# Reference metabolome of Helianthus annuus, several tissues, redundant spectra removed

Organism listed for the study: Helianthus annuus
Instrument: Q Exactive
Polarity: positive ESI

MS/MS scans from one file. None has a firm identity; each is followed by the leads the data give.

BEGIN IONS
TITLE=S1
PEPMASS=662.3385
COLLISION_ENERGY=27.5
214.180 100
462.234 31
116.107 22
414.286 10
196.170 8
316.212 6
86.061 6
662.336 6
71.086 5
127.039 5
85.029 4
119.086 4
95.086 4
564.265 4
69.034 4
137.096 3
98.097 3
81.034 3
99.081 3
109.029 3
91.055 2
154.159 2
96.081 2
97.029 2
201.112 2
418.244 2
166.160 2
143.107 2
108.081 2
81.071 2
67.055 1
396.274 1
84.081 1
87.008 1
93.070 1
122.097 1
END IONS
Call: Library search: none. Formula candidates: C31H52NO14+, score 0.80. Assuming C31H52NO14+: assigned ions: 462.234 C21H36NO10+, 414.286 C22H40NO6+, 316.212 C16H30NO5+, 214.180 C12H24NO2+, 196.170 C12H22NO+, 127.039 C6H7O3+, 85.029 C4H5O2+, 71.086 C5H11+.

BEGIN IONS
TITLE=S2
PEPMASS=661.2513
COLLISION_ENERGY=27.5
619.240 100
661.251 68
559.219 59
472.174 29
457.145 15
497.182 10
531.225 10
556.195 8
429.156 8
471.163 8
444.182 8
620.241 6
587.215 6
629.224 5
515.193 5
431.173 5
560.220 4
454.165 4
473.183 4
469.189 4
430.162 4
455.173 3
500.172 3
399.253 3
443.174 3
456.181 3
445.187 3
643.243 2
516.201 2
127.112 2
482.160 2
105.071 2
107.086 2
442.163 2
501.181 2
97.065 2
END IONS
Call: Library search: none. No formula scored well.

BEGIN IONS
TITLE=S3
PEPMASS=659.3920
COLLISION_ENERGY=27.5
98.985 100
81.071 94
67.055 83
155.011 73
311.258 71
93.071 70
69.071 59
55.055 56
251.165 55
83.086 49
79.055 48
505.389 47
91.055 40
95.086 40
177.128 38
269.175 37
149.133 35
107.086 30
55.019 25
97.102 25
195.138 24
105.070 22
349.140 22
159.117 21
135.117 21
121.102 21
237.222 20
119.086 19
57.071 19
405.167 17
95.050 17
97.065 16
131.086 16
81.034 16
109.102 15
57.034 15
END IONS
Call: Best ion formula, uncertain: C34H60O10P+.
Peak assignments: m/z 55.019 C3H3O+; m/z 55.055 C4H7+; m/z 57.034 C3H5O+; m/z 57.071 C4H9+; m/z 67.055 C5H7+; m/z 69.071 C5H9+; m/z 79.055 C6H7+; m/z 81.034 C5H5O+; m/z 81.071 C6H9+; m/z 83.086 C6H11+; m/z 91.055 C7H7+; m/z 93.071 C7H9+; m/z 95.050 C6H7O+; m/z 95.086 C7H11+; m/z 97.065 C6H9O+; m/z 97.102 C7H13+; m/z 98.985 H4O4P+; m/z 105.070 C8H9+; m/z 107.086 C8H11+; m/z 109.102 C8H13+; m/z 119.086 C9H11+; m/z 121.102 C9H13+; m/z 131.086 C10H11+; m/z 135.117 C10H15+; m/z 149.133 C11H17+; m/z 155.011 C3H8O5P+; m/z 159.117 C12H15+; m/z 177.128 C12H17O+; m/z 195.138 C12H19O2+; m/z 237.222 C16H29O+; m/z 251.165 C15H23O3+; m/z 269.175 C15H25O4+; m/z 311.258 C19H35O3+; m/z 405.167 C18H30O8P+; m/z 505.389 C31H53O5+

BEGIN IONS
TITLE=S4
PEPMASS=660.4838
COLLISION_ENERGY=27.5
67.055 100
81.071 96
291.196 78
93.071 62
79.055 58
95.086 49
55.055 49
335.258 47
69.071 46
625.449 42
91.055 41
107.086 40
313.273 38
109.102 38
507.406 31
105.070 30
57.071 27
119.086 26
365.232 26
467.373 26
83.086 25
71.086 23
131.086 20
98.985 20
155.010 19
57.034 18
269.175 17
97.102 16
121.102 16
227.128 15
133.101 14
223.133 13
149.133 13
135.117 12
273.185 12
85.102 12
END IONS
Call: Best ion formula, uncertain: C39H66NO7+.
Peak assignments: m/z 55.055 C4H7+; m/z 57.034 C3H5O+; m/z 57.071 C4H9+; m/z 67.055 C5H7+; m/z 69.071 C5H9+; m/z 71.086 C5H11+; m/z 79.055 C6H7+; m/z 81.071 C6H9+; m/z 83.086 C6H11+; m/z 85.102 C6H13+; m/z 91.055 C7H7+; m/z 93.071 C7H9+; m/z 95.086 C7H11+; m/z 97.102 C7H13+; m/z 105.070 C8H9+; m/z 107.086 C8H11+; m/z 109.102 C8H13+; m/z 119.086 C9H11+; m/z 121.102 C9H13+; m/z 131.086 C10H11+; m/z 133.101 C10H13+; m/z 135.117 C10H15+; m/z 149.133 C11H17+; m/z 223.133 C13H19O3+; m/z 227.128 C12H19O4+; m/z 269.175 C15H25O4+; m/z 273.185 C18H25O2+; m/z 291.196 C18H27O3+; m/z 335.258 C21H35O3+; m/z 365.232 C21H33O5+; m/z 507.406 C31H55O5+; m/z 625.449 C39H61O6+ loss of H2O + NH3

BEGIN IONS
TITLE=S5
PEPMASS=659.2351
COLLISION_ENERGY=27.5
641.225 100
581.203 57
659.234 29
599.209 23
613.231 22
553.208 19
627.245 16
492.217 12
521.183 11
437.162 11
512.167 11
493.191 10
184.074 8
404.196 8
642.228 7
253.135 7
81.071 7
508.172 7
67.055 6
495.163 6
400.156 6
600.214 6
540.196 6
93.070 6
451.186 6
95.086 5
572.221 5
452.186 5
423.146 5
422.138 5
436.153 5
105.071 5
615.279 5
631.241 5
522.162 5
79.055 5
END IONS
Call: Likely Cc1c(CCC(=O)O)c2cc3[nH]c(cc4nc(cc5nc(cc1[nH]2)C(=O)C5(C)CC(=O)O)C(=O)C4(C)CC(=O)O)c(C)c3CCC(=O)O (C34H34N4O10, [M+H]+). Likely class: Tetrapyrroles and derivatives.
Peak assignments: m/z 67.055 C5H7+; m/z 79.055 C6H7+; m/z 81.071 C6H9+; m/z 93.070 C7H9+; m/z 95.086 C7H11+; m/z 105.071 C8H9+; m/z 253.135 C16H17N2O+; m/z 400.156 C25H22NO4+; m/z 452.186 C29H26NO4+; m/z 493.191 C31H27NO5+•; m/z 508.172 C26H26N3O8+; m/z 512.167 C25H26N3O9+; m/z 581.203 C32H29N4O7+ loss of C2H6O3; m/z 613.231 C33H33N4O8+ loss of CH2O2; m/z 631.241 C33H35N4O9+ loss of CO; m/z 641.225 C34H33N4O9+ loss of H2O; m/z 659.234 precursor
Possible structures for C34H34N4O10 [M+H]+ (probability): Cc1c(CCC(=O)O)c2cc3[nH]c(cc4nc(cc5nc(cc1[nH]2)C(=O)C5(C)CC(=O)O)C(=O)C4(C)CC(=O)O)c(C)c3CCC(=O)O 71%; not listed 29%

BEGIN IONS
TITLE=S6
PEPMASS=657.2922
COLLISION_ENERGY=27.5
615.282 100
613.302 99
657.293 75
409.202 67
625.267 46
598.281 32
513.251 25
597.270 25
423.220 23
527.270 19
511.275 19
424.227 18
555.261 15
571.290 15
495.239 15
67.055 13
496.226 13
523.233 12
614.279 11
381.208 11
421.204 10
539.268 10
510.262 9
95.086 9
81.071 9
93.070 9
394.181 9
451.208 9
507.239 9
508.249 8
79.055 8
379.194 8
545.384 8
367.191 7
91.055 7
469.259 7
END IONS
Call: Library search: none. Formula candidates: C30H50NaO12S+, score 0.18. Mass differences fit CH4O to 625.267, C2H2O to 615.282. Fragments with one fitting formula: 95.086 C7H11+, 93.070 C7H9+, 91.055 C7H7+, 81.071 C6H9+.

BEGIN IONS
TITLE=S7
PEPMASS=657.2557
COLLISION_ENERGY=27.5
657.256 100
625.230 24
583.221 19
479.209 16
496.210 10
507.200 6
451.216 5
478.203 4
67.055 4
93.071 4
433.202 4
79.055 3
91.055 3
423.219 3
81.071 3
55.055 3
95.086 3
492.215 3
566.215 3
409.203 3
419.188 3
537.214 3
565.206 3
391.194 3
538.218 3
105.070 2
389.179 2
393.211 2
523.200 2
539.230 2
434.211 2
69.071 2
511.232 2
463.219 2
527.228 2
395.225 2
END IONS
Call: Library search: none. Formula candidates: C35H37N4O9+, score 0.10. Mass differences fit CH4O to 625.230. Fragments with one fitting formula: 105.070 C8H9+, 95.086 C7H11+, 93.071 C7H9+, 91.055 C7H7+, 79.055 C6H7+.

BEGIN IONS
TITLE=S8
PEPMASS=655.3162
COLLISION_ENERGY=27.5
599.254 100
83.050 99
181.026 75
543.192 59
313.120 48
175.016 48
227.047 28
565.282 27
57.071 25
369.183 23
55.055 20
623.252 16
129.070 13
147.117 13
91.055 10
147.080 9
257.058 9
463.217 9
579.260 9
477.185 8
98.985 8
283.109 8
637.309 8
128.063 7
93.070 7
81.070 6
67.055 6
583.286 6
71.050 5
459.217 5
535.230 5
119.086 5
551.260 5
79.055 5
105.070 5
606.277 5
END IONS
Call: Best ion formula, uncertain: C33H53O9P2+.
Peak assignments: m/z 55.055 C4H7+; m/z 57.071 C4H9+; m/z 67.055 C5H7+; m/z 71.050 C4H7O+; m/z 79.055 C6H7+; m/z 81.070 C6H9+; m/z 83.050 C5H7O+; m/z 91.055 C7H7+; m/z 93.070 C7H9+; m/z 98.985 H4O4P+; m/z 105.070 C8H9+; m/z 119.086 C9H11+; m/z 129.070 C10H9+; m/z 147.080 C10H11O+; m/z 147.117 C11H15+; m/z 175.016 C6H8O4P+; m/z 181.026 C5H10O5P+; m/z 227.047 C10H12O4P+; m/z 257.058 C11H14O5P+; m/z 313.120 C15H22O5P+; m/z 369.183 C19H30O5P+; m/z 463.217 C25H37O4P2+; m/z 543.192 C25H37O9P2+; m/z 599.254 C29H45O9P2+ loss of C4H8; m/z 637.309 C33H51O8P2+ loss of H2O
Possible structures for C33H52O9P2 [M+H]+ (probability): CC(C)(C)c1ccc(OP(=O)(O)OCC2(CO)COP(=O)(Oc3ccc(C(C)(C)C)cc3C(C)(C)C)OC2)c(C(C)(C)C)c1 (in silico) 13%; not listed 87%

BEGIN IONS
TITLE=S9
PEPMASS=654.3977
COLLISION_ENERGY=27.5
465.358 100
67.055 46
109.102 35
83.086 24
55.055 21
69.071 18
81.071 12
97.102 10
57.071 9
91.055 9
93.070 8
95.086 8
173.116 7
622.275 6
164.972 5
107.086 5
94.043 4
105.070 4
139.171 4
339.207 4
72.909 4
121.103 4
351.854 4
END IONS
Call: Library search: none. No formula scored well. Fragments with one fitting formula: 109.102 C8H13+, 97.102 C7H13+, 95.086 C7H11+, 93.070 C7H9+, 91.055 C7H7+, 81.071 C6H9+, 69.071 C5H9+.

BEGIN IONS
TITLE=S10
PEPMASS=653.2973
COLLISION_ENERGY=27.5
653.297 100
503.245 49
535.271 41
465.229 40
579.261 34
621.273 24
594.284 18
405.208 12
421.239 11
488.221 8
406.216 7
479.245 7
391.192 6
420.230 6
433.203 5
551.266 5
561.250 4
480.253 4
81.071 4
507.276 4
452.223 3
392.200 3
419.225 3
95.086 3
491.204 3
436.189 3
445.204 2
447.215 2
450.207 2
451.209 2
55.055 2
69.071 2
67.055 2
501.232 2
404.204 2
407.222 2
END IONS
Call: Ion C37H41N4O7+, likely [M+H]+ of C37H40N4O7; structure open.
Peak assignments: m/z 55.055 C4H7+; m/z 67.055 C5H7+; m/z 69.071 C5H9+; m/z 81.071 C6H9+; m/z 95.086 C7H11+; m/z 419.225 C28H27N4+; m/z 421.239 C27H33O4+; m/z 436.189 C24H26N3O5+; m/z 445.204 C29H25N4O+; m/z 447.215 C23H31N2O7+; m/z 452.223 C30H30NO3+; m/z 551.266 C33H35N4O4+; m/z 561.250 C34H33N4O4+ loss of C3H8O3; m/z 579.261 C34H35N4O5+ loss of C3H6O2; m/z 594.284 C35H38N4O5+•; m/z 621.273 C36H37N4O6+ loss of CH4O; m/z 653.297 precursor
Possible structures for C37H40N4O7 [M+H]+ (probability): C=Cc1c2[nH]c(c1C)C=C1N=C(C(=C(O)C(=O)OC)C3=NC(=CC4=NC(=C2)C(C)=C4CC)C(C)=C3C(=O)OC)C(CCC(=O)OC)C1C 7%; C=Cc1c(C)c2cc3nc(c4c5nc(cc6[nH]c(cc1[nH]2)c(C)c6CC)C(C)=C5C(=O)OC4(OC)C(=O)OC)C(CCC(=O)OC)C3C 4%; not listed 89%

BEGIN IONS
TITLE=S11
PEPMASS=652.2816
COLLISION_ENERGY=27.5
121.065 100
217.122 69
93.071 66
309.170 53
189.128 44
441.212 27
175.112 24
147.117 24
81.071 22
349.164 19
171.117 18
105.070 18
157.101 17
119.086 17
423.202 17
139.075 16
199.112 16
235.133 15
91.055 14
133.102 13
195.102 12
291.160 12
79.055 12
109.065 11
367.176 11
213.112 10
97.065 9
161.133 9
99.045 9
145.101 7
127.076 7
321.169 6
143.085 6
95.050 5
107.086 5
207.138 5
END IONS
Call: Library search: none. No formula scored well. Fragments with one fitting formula: 171.117 C13H15+, 161.133 C12H17+, 157.101 C12H13+, 147.117 C11H15+, 143.085 C11H11+, 133.102 C10H13+, 127.076 C7H11O2+, 121.065 C8H9O+, 119.086 C9H11+, 109.065 C7H9O+, 107.086 C8H11+, 105.070 C8H9+, 99.045 C5H7O2+, 97.065 C6H9O+, 95.050 C6H7O+, 93.071 C7H9+, 91.055 C7H7+, 79.055 C6H7+.

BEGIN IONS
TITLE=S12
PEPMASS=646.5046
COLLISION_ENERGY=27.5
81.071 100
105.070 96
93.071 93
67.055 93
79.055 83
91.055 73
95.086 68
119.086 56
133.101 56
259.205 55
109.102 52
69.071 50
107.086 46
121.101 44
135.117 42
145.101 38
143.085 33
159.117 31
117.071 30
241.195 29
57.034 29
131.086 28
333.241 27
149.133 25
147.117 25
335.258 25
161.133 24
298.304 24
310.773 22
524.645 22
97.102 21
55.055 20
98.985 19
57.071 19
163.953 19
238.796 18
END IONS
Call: Best ion formula, uncertain: C39H68NO6+.
Peak assignments: m/z 55.055 C4H7+; m/z 57.034 C3H5O+; m/z 57.071 C4H9+; m/z 67.055 C5H7+; m/z 69.071 C5H9+; m/z 79.055 C6H7+; m/z 81.071 C6H9+; m/z 91.055 C7H7+; m/z 93.071 C7H9+; m/z 95.086 C7H11+; m/z 97.102 C7H13+; m/z 105.070 C8H9+; m/z 107.086 C8H11+; m/z 109.102 C8H13+; m/z 117.071 C9H9+; m/z 119.086 C9H11+; m/z 121.101 C9H13+; m/z 131.086 C10H11+; m/z 133.101 C10H13+; m/z 135.117 C10H15+; m/z 143.085 C11H11+; m/z 145.101 C11H13+; m/z 147.117 C11H15+; m/z 149.133 C11H17+; m/z 159.117 C12H15+; m/z 161.133 C12H17+; m/z 241.195 C18H25+; m/z 335.258 C21H35O3+

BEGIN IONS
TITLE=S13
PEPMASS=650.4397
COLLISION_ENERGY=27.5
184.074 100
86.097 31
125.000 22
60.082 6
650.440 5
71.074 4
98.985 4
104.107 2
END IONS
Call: Likely the lipid PC 25:1;O (C33H65NO9P, [M]+).
Peak assignments: m/z 60.082 C3H10N+; m/z 86.097 C5H12N+; m/z 125.000 C2H6O4P+; m/z 184.074 C5H15NO4P+; m/z 650.440 precursor

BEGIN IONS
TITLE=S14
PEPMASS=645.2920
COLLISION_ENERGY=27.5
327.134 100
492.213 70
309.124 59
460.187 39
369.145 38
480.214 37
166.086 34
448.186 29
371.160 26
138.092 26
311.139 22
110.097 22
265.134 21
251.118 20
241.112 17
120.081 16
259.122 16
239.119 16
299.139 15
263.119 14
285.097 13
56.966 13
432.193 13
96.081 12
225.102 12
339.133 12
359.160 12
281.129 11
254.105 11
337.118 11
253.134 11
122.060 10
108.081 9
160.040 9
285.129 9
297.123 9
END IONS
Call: Tentatively C=CC1=C(C)C(CC2=NC(=C3c4[nH]c(Cc5[nH]c(C=O)c(C)c5CCO)c(C)c4C(=O)C3C(=O)OC)C(CCC(=O)O)C2C)NC1=O or a related isomer (C35H40N4O8, [M+H]+). Likely class: Tetrapyrroles and derivatives.
Peak assignments: m/z 96.081 C6H10N+; m/z 108.081 C7H10N+; m/z 110.097 C7H12N+; m/z 120.081 C8H10N+; m/z 122.060 C7H8NO+; m/z 138.092 C8H12NO+; m/z 160.040 C9H6NO2+; m/z 166.086 C9H12NO2+; m/z 225.102 C14H13N2O+; m/z 239.119 C15H15N2O+; m/z 251.118 C16H15N2O+; m/z 253.134 C16H17N2O+; m/z 254.105 C15H14N2O2+•; m/z 259.122 C15H17NO3+•; m/z 263.119 C17H15N2O+; m/z 265.134 C17H17N2O+; m/z 281.129 C17H17N2O2+; m/z 285.129 C9H21N2O8+; m/z 299.139 C17H19N2O3+; m/z 309.124 C18H17N2O3+; m/z 311.139 C18H19N2O3+; m/z 327.134 C18H19N2O4+; m/z 337.118 C19H17N2O4+; m/z 339.133 C16H21NO7+•; m/z 359.160 C16H25NO8+•; m/z 369.145 C20H21N2O5+; m/z 371.160 C20H23N2O5+; m/z 432.193 C25H26N3O4+; m/z 448.186 C22H28N2O8+•; m/z 460.187 C26H26N3O5+; m/z 480.214 C26H30N3O6+; m/z 492.213 C27H30N3O6+
Possible structures for C35H40N4O8 [M+H]+ (probability): C=CC1=C(C)C(CC2=NC(=C3c4[nH]c(Cc5[nH]c(C=O)c(C)c5CCO)c(C)c4C(=O)C3C(=O)OC)C(CCC(=O)O)C2C)NC1=O 17%; not listed 83%

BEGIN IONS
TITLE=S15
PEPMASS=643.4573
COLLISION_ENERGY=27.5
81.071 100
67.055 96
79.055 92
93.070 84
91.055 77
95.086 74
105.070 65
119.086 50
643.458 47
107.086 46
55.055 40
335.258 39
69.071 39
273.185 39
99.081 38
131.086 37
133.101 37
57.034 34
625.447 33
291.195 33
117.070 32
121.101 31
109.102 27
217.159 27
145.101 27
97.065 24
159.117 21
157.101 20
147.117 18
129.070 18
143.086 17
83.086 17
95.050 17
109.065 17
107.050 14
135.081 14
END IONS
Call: Best ion formula, uncertain: C39H63O7+.
Peak assignments: m/z 55.055 C4H7+; m/z 57.034 C3H5O+; m/z 67.055 C5H7+; m/z 69.071 C5H9+; m/z 79.055 C6H7+; m/z 81.071 C6H9+; m/z 83.086 C6H11+; m/z 91.055 C7H7+; m/z 93.070 C7H9+; m/z 95.050 C6H7O+; m/z 95.086 C7H11+; m/z 97.065 C6H9O+; m/z 99.081 C6H11O+; m/z 105.070 C8H9+; m/z 107.050 C7H7O+; m/z 107.086 C8H11+; m/z 109.065 C7H9O+; m/z 109.102 C8H13+; m/z 117.070 C9H9+; m/z 119.086 C9H11+; m/z 121.101 C9H13+; m/z 129.070 C10H9+; m/z 131.086 C10H11+; m/z 133.101 C10H13+; m/z 135.081 C9H11O+; m/z 143.086 C11H11+; m/z 145.101 C11H13+; m/z 147.117 C11H15+; m/z 157.101 C12H13+; m/z 159.117 C12H15+; m/z 217.159 C15H21O+; m/z 273.185 C18H25O2+; m/z 625.447 C39H61O6+ loss of H2O; m/z 643.458 precursor

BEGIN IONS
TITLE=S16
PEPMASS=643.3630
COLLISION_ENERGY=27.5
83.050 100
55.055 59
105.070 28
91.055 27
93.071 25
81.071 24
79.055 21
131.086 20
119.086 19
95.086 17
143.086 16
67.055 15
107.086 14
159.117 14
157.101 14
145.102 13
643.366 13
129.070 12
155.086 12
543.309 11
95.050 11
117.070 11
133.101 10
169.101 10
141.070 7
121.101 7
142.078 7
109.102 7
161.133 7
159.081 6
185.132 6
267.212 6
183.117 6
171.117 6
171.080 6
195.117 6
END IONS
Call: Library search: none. No formula scored well. Fragments with one fitting formula: 169.101 C13H13+, 161.133 C12H17+, 159.117 C12H15+, 159.081 C11H11O+, 157.101 C12H13+, 155.086 C12H11+, 145.102 C11H13+, 143.086 C11H11+, 141.070 C11H9+, 133.101 C10H13+, 131.086 C10H11+, 129.070 C10H9+, 121.101 C9H13+, 119.086 C9H11+, 117.070 C9H9+, 109.102 C8H13+, 107.086 C8H11+, 105.070 C8H9+, 95.086 C7H11+, 95.050 C6H7O+, 93.071 C7H9+, 91.055 C7H7+, 83.050 C5H7O+, 79.055 C6H7+. Often a marker: 91.055 (benzyl or tropylium); isomers are possible.
